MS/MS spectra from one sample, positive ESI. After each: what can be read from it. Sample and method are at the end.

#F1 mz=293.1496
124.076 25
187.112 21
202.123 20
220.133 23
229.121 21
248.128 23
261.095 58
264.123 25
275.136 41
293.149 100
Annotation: Mass differences fit CH3NO to 248.128. Likely formula C15H20N2O4 ([M+H]+, ion C15H21N2O4+). (p = 0.74). tR 260 s.
Ranked candidates for C15H20N2O4 [M+H]+: Epiderstatin, CC1CC(C)C(O)=NC1=CC(=O)CC1CC(=O)N=C(O)C1: 0.22; Bripiodionen, CC(C)C1OC(=C2C(=O)C(CC(N)=O)N=C2O)C=CC1C: 0.09; something else: 0.69

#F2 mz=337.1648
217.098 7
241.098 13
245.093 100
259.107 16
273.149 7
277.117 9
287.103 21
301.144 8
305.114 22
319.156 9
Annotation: Likely formula C18H24O6 ([M+H]+, ion C18H25O6+). Much of the strong signal is not assigned to this ion. tR 298 s.

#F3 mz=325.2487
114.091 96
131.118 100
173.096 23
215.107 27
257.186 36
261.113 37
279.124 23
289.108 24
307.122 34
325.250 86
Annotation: Mass differences fit C5H8 to 257.186. Best ion formula, uncertain: C18H33N2O3+. (p = 0.80). tR 261 s.

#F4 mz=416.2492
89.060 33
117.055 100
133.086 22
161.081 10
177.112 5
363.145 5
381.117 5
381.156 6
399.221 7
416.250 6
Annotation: Tentatively COC(=O)COCCOCCOCCOCCOCCOCCOCCO or a related isomer (C17H34O10, [M+NH4]+). (p = 0.52). tR 263 s.
Ranked candidates for C17H34O10 [M+NH4]+: COC(=O)COCCOCCOCCOCCOCCOCCOCCO: 0.38; something else: 0.62

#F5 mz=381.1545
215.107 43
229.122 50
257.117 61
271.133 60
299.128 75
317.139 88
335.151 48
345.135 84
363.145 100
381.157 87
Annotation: Mass differences fit CH2O2 + H2O to 317.139. Likely formula C19H24O8 ([M+H]+, ion C19H25O8+). (p = 0.96). tR 272 s.

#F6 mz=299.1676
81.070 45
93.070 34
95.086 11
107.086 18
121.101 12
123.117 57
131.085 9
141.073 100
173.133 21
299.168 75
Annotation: Low-mass fragments fit 123.117 C9H15+, 107.086 C8H11+, 95.086 C7H11+, 93.070 C7H9+, 81.070 C6H9+. Formula candidates: C16H27O3S+ (100% of fragment height). tR 263 s.

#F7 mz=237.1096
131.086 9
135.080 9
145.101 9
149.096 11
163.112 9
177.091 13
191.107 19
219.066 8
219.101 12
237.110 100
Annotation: Best ion formula, uncertain: C11H18NaO4+. (p = 0.55). tR 298 s.

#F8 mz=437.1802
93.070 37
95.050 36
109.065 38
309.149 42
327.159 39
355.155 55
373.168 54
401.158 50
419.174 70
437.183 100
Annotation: Likely formula C22H28O9 ([M+H]+, ion C22H29O9+). (p = 0.85). tR 313 s.

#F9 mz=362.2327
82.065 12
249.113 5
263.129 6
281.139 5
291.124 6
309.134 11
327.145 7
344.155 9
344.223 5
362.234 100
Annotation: Mass differences fit H2O to 344.223. Best ion formula, uncertain: C21H32NO4+. (p = 0.78). tR 295 s.

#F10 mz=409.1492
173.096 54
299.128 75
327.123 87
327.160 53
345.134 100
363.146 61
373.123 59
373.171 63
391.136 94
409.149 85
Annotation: Mass differences fit CH2O2 + H2O to 345.134. Tentatively Eurycomanone, C=C1C(O)C2(O)OCC34C(CC5C(C)=CC(=O)C(O)C5(C)C23)OC(=O)C(O)C14O or a related isomer (C20H24O9, [M+H]+). (p = 0.54). tR 283 s.
Ranked candidates for C20H24O9 [M+H]+: Eurycomanone, C=C1C(O)C2(O)OCC34C(CC5C(C)=CC(=O)C(O)C5(C)C23)OC(=O)C(O)C14O: 0.18; CC1C(=O)OC2C(O)C34C5CC(C(C)(C)C)C36CC(=O)OC6OC4(C(=O)O5)C12O: 0.09; CC1=CC(=O)C(O)C2(C)C1CC1OC(=O)C(O)C3(O)C(C)C4(O)C(=O)OCC13C42: 0.07; something else: 0.66

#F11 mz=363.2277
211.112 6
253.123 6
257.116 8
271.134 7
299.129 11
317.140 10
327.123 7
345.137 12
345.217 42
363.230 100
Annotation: Mass differences fit H2O to 345.217. Best ion formula, uncertain: C20H31N2O4+. Another ion of the same compound would help confirm this. (p = 0.81). tR 274 s.

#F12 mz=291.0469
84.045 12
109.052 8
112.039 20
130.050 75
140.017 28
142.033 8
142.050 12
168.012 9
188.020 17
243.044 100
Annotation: Mass differences fit CH4S to 243.044. Likely formula C10H14N2O4S2 ([M+H]+, ion C10H15N2O4S2+). (p = 0.72). tR 306 s.

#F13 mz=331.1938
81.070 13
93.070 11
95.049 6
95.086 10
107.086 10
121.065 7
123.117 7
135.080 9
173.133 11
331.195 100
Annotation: Low-mass fragments fit 173.133 C13H17+, 107.086 C8H11+, 95.086 C7H11+, 93.070 C7H9+, 81.070 C6H9+. Formula candidates: C17H31O4S+ (100% of fragment height). If right, neutral C17H30O4S, [M+H]+. tR 302 s.

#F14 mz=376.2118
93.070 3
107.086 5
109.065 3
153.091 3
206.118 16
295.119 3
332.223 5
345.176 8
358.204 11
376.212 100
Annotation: Mass differences fit CO2 to 332.223. Likely formula C21H29NO5 ([M+H]+, ion C21H30NO5+). (p = 0.74). tR 303 s.
Ranked candidates for C21H29NO5 [M+H]+: CCC1C2C(CCCN3C(C4CCC(=O)O4)CCC23)OC12C=C(C)C(=O)O2: 0.22; something else: 0.78

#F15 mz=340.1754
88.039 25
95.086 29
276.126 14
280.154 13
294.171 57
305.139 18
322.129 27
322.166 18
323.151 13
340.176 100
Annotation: Mass differences fit H2O to 322.166, H2O + NH3 to 305.139, CH2O2 to 294.171, C2H4O2 to 280.154. Likely formula C17H25NO6 ([M+H]+, ion C17H26NO6+). (p = 0.84). tR 271 s.

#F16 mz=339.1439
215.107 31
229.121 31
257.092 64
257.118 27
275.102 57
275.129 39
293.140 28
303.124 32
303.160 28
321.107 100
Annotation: Mass differences fit 2 H2O to 303.124, CH2O2 + H2O to 275.129. Likely formula C17H22O7 ([M+H]+, ion C17H23O7+). (p = 0.93). tR 268 s.

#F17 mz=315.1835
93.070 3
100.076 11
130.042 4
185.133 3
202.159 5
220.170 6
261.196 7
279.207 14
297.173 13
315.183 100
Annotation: Mass differences fit H2O to 297.173, HCl to 279.207. Low-mass fragments fit 100.076 C5H10NO+, 93.070 C7H9+. Formula candidates: C16H28ClN2O2+ (100% of fragment height). tR 260 s.

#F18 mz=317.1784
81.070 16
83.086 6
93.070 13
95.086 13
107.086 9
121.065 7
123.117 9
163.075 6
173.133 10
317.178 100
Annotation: Best ion formula, uncertain: C16H29O4S+. Another ion of the same compound would help confirm this. (p = 0.70). tR 297 s.

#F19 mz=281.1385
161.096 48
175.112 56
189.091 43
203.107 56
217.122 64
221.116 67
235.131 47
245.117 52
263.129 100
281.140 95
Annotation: Mass differences fit H2O to 263.129, 2 H2O to 245.117, C2H4O2 to 221.116, CH2O2 + H2O to 217.122. Likely formula C15H20O5 ([M+H]+, ion C15H21O5+). (p = 0.87). tR 285 s.

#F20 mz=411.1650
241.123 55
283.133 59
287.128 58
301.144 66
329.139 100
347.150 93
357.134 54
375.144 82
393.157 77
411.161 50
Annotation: Mass differences fit 2 H2O to 375.144, 3 H2O to 357.134, CH2O2 + H2O to 347.150. Tentatively Bruceine D, CC1=CC(=O)C(O)C2(C)C1CC1OC(=O)C(O)C3(O)C4(C)OCC13C2C(O)C4O or a related isomer (C20H26O9, [M+H]+). (p = 0.70). tR 283 s.

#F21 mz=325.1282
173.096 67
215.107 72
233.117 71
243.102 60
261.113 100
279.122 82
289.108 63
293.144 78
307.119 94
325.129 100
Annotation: Mass differences fit 2 H2O to 289.108, CH2O2 to 279.122, CH2O2 + H2O to 261.113. Likely formula C16H20O7 ([M+H]+, ion C16H21O7+). (p = 0.85). tR 270 s.

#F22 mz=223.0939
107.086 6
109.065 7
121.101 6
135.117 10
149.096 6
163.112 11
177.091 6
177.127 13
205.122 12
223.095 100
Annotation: Likely formula C10H16O4 ([M+Na]+, ion C10H16NaO4+). (p = 0.76). tR 264 s.

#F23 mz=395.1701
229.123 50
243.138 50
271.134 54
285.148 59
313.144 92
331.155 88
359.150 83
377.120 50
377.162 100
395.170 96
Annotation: Mass differences fit 2 H2O to 359.150, CH2O2 + H2O to 331.155. Likely formula C20H26O8 ([M+H]+, ion C20H27O8+). Likely class: Prenol lipids. (p = 0.95). tR 312 s.

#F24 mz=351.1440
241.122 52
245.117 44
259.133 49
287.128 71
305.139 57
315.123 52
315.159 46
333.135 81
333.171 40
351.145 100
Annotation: Mass differences fit 2 H2O to 315.123, CH2O2 to 305.139, CH2O2 + H2O to 287.128. Likely formula C18H22O7 ([M+H]+, ion C18H23O7+). (p = 0.86). tR 310 s.
Ranked candidates for C18H22O7 [M+H]+: CC(O)C1OC(=O)C=C2C3(C)C(O)CCC4(C)C(=O)OC(C43)C3OC213: 0.06; CCc1oc(=O)cc2c1CC1OC(=O)C3(C)C(O)C(O)C(O)C2(C)C13: 0.05; CC(C)c1oc(=O)cc2c1C(O)C1OC(=O)C3CC(O)C(O)C2(C)C31: 0.03; something else: 0.86

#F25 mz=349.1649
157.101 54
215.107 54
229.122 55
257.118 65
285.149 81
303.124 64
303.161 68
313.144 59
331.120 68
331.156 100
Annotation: Mass differences fit 2 H2O to 313.144, CH2O2 to 303.161, C2H6O to 303.124, CH2O2 + H2O to 285.149. Likely formula C19H24O6 ([M+H]+, ion C19H25O6+). (p = 0.90). tR 301 s.

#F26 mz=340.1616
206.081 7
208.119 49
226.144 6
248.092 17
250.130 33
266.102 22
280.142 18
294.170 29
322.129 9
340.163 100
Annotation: Mass differences fit C5H8O4 to 208.119. tR 258 s.

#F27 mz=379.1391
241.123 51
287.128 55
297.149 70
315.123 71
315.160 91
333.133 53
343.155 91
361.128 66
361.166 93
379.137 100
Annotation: Mass differences fit H2O to 361.128, CH2O2 to 333.133, CH2O2 + H2O to 315.123. The ion is C19H23O8+. (p = 0.98). tR 311 s.

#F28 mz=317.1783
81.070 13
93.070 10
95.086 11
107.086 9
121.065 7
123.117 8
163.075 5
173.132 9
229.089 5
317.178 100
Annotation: Low-mass fragments fit 173.132 C13H17+, 107.086 C8H11+, 95.086 C7H11+, 93.070 C7H9+, 81.070 C6H9+. Formula candidates: C16H29O4S+ (100% of fragment height). If right, neutral C16H28O4S, [M+H]+. tR 269 s.

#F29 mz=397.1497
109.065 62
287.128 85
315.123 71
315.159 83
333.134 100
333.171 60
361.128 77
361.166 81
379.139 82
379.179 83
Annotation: Mass differences fit H2O to 379.139, 2 H2O to 361.128, CH2O2 + H2O to 333.134. Likely formula C19H24O9 ([M+H]+, ion C19H25O9+). (p = 0.87). tR 305 s.

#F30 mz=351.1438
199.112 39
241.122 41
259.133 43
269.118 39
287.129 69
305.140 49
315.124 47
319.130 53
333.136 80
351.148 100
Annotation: Mass differences fit 2 H2O to 315.124, CH2O2 + H2O to 287.129. tR 267 s.

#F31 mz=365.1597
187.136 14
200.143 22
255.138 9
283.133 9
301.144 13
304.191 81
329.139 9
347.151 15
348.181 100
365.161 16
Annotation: Mass differences fit CH2O2 + H2O to 301.144. Likely formula C19H24O7 ([M+H]+, ion C19H25O7+). Much of the strong signal is not assigned to this ion. tR 293 s.

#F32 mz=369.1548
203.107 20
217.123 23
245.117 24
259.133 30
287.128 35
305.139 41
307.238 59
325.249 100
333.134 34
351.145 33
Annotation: Mass differences fit H2O to 351.145, 2 H2O to 333.134, CH2O2 + H2O to 305.139. Best ion formula, uncertain: C18H25O8+. (p = 0.59). tR 314 s.

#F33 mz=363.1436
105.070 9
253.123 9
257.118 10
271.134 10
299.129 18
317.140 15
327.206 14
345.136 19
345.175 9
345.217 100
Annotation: Mass differences fit CH2O2 + H2O to 299.129. Likely formula C19H22O7 ([M+H]+, ion C19H23O7+). tR 272 s.

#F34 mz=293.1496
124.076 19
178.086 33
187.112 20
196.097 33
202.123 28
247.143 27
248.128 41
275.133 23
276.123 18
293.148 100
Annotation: Mass differences fit NH3 to 276.123, CH3NO to 248.128, CH2O2 to 247.143. The ion is C15H21N2O4+. A better scan would help confirm this. (p = 0.92). tR 283 s.

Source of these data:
Source given for the study: environmental samples
Acquired on: Q Exactive
Extract: solid phase extraction (PPL), methanol
Material: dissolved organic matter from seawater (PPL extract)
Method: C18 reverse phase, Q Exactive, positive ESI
Data set: Lab ETNP 2017 and 2018
Accession: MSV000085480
